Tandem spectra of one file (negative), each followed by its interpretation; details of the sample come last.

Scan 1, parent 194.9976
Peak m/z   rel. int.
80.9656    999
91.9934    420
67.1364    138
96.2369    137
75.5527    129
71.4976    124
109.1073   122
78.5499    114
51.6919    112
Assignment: C5H7O6S-; most likely C5H8O6S as [M-H]-. No structure assigned. This scan alone may not settle the call. Retention time: 6.9 min. CE 53.
Annotated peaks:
  m/z 80.9656 HO3S-

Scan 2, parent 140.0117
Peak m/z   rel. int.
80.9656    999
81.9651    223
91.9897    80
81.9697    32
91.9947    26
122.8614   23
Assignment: Likely inorganic or metal-containing ion. Retention time: 7.5 min. CE 53.

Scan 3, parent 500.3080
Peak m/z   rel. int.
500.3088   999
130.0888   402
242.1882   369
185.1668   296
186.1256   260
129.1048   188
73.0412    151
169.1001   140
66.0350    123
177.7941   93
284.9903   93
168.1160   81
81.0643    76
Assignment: Small ions: 73.0412 C2H5N2O-, 66.0350 C4H4N-. Formula: undetermined. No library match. Retention time: 8.0 min. CE 53.

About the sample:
Organism or sample type: Mus musculus
Acquired on: Thermo Q Exactive Orbitrap
Material: duodenum intestinal content
Sample metadata: chromatography: HILIC; Merck SeQuant ZIC-HILIC (150 x 2.1 mm, 5 µm)
Data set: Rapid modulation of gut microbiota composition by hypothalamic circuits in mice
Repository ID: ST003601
